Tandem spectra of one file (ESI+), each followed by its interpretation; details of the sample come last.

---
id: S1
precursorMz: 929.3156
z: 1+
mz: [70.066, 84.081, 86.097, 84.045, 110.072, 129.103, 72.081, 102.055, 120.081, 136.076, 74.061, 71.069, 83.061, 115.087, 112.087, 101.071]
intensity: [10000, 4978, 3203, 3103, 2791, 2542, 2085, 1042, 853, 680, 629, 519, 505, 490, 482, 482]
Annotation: Low-mass fragments fit 86.097 C5H12N+, 84.081 C5H10N+, 70.066 C4H8N+. Commonly read as 86.097 (leucine or isoleucine immonium), 84.081 (lysine or pipecolate immonium), 70.066 (proline immonium), though other structures fit. Retention 137 s.

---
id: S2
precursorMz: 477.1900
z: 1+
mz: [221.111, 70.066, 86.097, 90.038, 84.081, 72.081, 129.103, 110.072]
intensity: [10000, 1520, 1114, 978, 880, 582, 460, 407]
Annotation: Low-mass fragments fit 86.097 C5H12N+, 84.081 C5H10N+, 70.066 C4H8N+. Commonly read as 70.066 (proline immonium), though other structures fit. Retention 140 s.

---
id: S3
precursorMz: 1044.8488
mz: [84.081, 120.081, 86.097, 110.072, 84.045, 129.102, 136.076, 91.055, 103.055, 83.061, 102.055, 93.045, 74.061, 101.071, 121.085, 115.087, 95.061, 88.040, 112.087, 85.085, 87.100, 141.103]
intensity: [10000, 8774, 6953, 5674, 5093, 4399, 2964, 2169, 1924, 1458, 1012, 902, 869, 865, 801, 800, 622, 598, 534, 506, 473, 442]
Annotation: Low-mass fragments fit 120.081 C8H10N+, 86.097 C5H12N+, 84.081 C5H10N+. Commonly read as 120.081 (phenylalanine immonium), 86.097 (leucine or isoleucine immonium), 84.081 (lysine or pipecolate immonium), though other structures fit. Retention 148 s.

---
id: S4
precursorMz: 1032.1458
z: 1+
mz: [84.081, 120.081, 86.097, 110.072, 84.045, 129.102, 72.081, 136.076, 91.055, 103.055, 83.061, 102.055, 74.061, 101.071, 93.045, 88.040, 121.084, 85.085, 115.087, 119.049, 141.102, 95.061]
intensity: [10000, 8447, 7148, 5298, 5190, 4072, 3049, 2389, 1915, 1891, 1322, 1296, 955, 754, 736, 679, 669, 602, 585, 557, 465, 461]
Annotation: Low-mass fragments fit 120.081 C8H10N+, 86.097 C5H12N+, 84.081 C5H10N+. Commonly read as 120.081 (phenylalanine immonium), 86.097 (leucine or isoleucine immonium), 84.081 (lysine or pipecolate immonium), though other structures fit. Retention 149 s.

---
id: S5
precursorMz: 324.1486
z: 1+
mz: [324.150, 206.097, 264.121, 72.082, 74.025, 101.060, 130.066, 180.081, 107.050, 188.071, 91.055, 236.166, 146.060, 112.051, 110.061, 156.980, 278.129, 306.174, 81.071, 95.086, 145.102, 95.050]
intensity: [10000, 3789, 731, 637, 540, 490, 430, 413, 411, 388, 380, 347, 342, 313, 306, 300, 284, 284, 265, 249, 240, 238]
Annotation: Low-mass fragments fit 101.060 C5H9O2+, 74.025 C2H4NO2+, 72.082 C4H10N+. Retention 154 s.

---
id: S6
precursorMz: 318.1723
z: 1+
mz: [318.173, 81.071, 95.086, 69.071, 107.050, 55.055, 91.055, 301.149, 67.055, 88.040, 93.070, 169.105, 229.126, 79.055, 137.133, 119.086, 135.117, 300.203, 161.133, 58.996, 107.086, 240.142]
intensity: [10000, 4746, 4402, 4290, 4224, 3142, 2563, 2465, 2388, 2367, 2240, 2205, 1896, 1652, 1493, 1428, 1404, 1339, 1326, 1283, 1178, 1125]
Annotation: Neutral losses: NH3 to 301.149. Assigned ions: 107.050 C7H7O+, 95.086 C7H11+, 91.055 C7H7+, 81.071 C6H9+, 69.071 C5H9+, 55.055 C4H7+. C15H28NO4S+; most likely C15H27NO4S as [M+H]+. No structure assigned. Retention 155 s.
Chance of each structure for C15H27NO4S [M+H]+: CCCCCC=CCCC(CC(=O)O)SCC(N)C(=O)O (in silico), p=11%; other, p=89%

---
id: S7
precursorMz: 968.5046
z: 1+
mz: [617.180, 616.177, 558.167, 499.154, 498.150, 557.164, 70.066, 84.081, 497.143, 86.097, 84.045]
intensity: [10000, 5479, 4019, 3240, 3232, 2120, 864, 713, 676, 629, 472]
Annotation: Low-mass fragments fit 86.097 C5H12N+, 84.081 C5H10N+, 70.066 C4H8N+. Retention 166 s.

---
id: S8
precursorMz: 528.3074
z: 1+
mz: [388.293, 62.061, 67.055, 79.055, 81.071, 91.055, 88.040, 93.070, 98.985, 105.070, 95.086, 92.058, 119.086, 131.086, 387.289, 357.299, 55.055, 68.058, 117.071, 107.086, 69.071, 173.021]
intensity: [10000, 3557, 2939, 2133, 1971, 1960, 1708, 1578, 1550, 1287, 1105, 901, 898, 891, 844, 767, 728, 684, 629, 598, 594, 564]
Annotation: Ion formula C27H47NO7P+; adduct and structure open. Class: Glycerophospholipids. A better scan would help confirm this. Retention 176 s.

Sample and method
Source: Mus musculus
MS platform: Q Exactive Plus
Preparation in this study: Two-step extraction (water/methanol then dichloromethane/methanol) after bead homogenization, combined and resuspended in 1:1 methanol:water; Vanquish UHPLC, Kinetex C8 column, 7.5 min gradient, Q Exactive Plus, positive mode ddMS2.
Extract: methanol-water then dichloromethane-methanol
Health: influenza
Method: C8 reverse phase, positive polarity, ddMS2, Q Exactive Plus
Latitude and longitude as deposited: 35.19 N, 97.44 W
Material: lung tissue
Treatment: influenza A virus infection
Data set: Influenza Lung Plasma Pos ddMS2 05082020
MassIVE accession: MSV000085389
